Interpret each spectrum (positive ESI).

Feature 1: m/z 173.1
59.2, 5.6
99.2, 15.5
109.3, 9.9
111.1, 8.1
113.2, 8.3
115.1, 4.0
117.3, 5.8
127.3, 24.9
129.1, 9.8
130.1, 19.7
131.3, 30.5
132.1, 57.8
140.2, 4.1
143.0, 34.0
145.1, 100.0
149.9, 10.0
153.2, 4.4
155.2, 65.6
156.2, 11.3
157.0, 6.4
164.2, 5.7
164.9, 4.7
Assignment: Ion formula probably C8H17N2O2+. This ion alone may not settle the call. Retention time: 11.9 min. Energy setting: 35.

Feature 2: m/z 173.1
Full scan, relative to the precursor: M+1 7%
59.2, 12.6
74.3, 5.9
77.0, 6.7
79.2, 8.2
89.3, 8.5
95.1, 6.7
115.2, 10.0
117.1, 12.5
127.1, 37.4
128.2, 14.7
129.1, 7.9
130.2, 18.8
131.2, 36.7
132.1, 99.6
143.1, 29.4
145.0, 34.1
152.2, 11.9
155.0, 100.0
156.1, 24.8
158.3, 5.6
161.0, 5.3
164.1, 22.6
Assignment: Ion formula probably C8H17N2O2+. This ion alone may not settle the call. Retention time: 11.9 min. Energy setting: 35.

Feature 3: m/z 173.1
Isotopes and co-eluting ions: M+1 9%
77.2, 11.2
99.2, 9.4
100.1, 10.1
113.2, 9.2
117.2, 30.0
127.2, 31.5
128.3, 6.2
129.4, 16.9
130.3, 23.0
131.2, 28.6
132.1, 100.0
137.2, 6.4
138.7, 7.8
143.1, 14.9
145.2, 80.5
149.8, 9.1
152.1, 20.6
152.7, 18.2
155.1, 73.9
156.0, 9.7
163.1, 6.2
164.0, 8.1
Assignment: Ion formula probably C8H17N2O2+. This ion alone may not settle the call. Retention time: 11.9 min. Energy setting: 35.

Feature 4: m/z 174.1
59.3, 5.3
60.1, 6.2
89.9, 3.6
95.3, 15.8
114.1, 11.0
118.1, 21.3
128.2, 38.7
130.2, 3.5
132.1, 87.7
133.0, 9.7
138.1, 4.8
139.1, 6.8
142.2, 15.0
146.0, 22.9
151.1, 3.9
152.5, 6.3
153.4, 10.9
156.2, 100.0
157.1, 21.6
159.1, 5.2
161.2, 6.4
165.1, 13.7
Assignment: Ion formula probably C9H20NS+. The call may need more than this one scan. Retention time: 11.9 min. Energy setting: 35.

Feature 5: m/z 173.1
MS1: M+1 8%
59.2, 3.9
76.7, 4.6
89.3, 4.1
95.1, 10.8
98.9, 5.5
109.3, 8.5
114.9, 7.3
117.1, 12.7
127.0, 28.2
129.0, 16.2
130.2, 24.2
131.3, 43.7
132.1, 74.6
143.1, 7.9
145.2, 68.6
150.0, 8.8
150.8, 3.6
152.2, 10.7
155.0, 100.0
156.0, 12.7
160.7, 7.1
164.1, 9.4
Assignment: Ion formula probably C8H17N2O2+. This ion alone may not settle the call. Retention time: 11.9 min. Energy setting: 35.

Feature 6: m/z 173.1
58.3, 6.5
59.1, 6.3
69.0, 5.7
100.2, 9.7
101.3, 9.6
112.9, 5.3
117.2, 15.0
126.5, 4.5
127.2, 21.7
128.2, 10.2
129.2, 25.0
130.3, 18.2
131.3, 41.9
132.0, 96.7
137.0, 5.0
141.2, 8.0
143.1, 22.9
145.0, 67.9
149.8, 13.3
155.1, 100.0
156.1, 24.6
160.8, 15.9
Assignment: Ion formula probably C8H17N2O2+. This ion alone may not settle the call. Retention time: 12.0 min. Energy setting: 35.

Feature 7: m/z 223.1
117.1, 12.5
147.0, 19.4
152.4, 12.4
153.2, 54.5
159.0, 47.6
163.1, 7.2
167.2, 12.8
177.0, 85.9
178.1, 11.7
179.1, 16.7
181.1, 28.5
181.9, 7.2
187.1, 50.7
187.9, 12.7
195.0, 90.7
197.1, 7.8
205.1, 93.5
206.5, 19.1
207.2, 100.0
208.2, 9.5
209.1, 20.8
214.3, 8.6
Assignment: Ion formula probably C11H15N2O3+. This ion alone may not settle the call. Retention time: 12.0 min. Energy setting: 35.

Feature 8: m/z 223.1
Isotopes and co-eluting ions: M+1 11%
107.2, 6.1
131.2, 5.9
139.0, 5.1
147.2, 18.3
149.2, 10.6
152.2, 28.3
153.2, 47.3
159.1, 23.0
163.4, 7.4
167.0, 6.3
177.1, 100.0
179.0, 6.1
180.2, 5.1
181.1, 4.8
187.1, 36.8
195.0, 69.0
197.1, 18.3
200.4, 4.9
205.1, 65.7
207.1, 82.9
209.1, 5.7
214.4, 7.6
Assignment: Ion formula probably C11H15N2O3+. This ion alone may not settle the call. Retention time: 12.0 min. Energy setting: 35.

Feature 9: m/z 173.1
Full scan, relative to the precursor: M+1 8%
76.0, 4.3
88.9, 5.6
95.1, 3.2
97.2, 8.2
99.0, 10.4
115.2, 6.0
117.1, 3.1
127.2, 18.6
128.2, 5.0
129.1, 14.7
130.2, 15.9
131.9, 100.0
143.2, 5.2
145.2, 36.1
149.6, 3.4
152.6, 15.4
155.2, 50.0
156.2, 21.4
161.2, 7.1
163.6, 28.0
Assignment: Ion formula probably C8H17N2O2+. This ion alone may not settle the call. Retention time: 12.0 min. Energy setting: 35.

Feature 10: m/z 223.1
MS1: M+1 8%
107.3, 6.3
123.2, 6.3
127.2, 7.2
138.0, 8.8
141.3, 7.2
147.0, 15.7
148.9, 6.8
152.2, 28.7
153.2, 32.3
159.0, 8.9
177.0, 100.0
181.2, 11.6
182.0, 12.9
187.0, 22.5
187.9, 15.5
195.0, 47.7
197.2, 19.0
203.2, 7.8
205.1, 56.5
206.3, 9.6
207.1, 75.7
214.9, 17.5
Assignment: Ion formula probably C11H15N2O3+. This ion alone may not settle the call. Retention time: 12.0 min. Energy setting: 35.

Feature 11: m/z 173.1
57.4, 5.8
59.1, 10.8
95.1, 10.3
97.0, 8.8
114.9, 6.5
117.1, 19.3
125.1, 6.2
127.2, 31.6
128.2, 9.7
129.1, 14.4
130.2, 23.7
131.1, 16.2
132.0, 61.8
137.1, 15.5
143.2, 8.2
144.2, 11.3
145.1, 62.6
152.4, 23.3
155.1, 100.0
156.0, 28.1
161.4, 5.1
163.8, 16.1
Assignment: Ion formula probably C8H17N2O2+. This ion alone may not settle the call. Retention time: 12.0 min. Energy setting: 35.

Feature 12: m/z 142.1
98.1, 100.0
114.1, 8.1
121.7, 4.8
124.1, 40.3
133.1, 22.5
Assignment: Ion formula probably C6H12N3O+. The call may need more than this one scan. Retention time: 12.0 min. Energy setting: 35.

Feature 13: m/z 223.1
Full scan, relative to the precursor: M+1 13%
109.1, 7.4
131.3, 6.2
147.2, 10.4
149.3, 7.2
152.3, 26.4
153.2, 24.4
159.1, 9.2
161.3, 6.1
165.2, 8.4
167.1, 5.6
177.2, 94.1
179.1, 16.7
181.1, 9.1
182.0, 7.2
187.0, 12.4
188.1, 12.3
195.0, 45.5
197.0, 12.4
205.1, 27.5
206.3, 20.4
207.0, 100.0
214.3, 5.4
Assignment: Composition C11H15N2O3+; not identified further. This ion alone may not settle the call. Retention time: 12.1 min. Energy setting: 35.

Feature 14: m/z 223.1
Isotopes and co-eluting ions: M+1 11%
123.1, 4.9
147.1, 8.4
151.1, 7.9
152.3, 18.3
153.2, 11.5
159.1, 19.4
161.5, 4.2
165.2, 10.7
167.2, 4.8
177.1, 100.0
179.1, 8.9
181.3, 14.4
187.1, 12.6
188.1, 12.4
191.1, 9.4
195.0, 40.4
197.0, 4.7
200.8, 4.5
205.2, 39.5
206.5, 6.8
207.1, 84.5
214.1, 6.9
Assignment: Ion formula probably C11H15N2O3+. This ion alone may not settle the call. Retention time: 12.1 min. Energy setting: 35.

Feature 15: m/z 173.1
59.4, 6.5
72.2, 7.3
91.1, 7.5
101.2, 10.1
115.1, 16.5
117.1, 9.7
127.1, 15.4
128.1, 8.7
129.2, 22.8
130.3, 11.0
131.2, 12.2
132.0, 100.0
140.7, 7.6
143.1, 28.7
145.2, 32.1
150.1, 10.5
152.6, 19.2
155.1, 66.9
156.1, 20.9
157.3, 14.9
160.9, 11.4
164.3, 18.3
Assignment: Ion formula probably C8H17N2O2+. The call may need more than this one scan. Retention time: 12.2 min. Energy setting: 35.

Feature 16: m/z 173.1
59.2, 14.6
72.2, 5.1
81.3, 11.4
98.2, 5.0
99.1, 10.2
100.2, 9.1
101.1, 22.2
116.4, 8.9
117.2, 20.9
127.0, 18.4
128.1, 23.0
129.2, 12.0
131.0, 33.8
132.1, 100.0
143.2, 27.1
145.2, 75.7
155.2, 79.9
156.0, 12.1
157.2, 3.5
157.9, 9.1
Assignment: Ion formula probably C8H17N2O2+. This ion alone may not settle the call. Retention time: 12.2 min. Energy setting: 35.

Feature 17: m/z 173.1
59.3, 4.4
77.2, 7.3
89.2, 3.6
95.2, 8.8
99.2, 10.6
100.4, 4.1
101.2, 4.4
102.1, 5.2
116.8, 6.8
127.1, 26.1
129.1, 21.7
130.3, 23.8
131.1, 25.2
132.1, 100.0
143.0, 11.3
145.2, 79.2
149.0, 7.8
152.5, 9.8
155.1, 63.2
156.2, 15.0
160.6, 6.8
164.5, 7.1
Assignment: Ion formula probably C8H17N2O2+. This ion alone may not settle the call. Retention time: 12.2 min. Energy setting: 35.

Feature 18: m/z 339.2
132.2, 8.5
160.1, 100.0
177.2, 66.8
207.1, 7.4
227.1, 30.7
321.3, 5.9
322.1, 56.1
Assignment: Ion formula probably C16H23N2O6+. The call may need more than this one scan. Retention time: 12.2 min. Energy setting: 35.

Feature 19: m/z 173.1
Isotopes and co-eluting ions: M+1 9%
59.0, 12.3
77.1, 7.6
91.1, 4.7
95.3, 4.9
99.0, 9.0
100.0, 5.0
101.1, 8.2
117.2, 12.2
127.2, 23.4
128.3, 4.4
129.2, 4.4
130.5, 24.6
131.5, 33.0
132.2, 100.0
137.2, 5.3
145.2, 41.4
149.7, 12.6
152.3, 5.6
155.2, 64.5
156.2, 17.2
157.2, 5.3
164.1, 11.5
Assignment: Ion formula probably C8H17N2O2+. This ion alone may not settle the call. Retention time: 12.2 min. Energy setting: 35.

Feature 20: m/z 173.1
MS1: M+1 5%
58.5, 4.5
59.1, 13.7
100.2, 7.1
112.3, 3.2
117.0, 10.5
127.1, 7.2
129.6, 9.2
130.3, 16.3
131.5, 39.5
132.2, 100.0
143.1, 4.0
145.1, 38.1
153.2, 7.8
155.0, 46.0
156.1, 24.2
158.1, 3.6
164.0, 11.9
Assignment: Ion formula probably C8H17N2O2+. This ion alone may not settle the call. Retention time: 12.2 min. Energy setting: 35.

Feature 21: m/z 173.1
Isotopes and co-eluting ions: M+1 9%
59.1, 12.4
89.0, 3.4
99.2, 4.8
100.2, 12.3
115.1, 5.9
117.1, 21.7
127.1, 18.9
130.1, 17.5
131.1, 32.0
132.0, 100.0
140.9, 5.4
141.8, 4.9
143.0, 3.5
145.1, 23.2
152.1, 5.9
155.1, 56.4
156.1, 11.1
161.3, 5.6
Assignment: Ion formula probably C8H17N2O2+. This ion alone may not settle the call. Retention time: 12.3 min. Energy setting: 35.

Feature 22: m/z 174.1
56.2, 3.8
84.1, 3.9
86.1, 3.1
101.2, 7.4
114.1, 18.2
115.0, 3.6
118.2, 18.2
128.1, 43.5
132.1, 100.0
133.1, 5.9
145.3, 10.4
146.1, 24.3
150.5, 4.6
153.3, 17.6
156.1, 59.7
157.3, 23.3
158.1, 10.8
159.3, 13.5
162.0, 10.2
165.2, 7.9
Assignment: Ion formula probably C9H20NS+. The call may need more than this one scan. Retention time: 12.3 min. Energy setting: 35.

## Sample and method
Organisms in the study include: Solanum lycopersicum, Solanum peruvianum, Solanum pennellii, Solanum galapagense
Mass spectrometer: LTQ-FT (Thermo Fisher Scientific)
Sample: organism: Solanum lycopersicum; tissue: fruit; cultivar: Furikoma
Data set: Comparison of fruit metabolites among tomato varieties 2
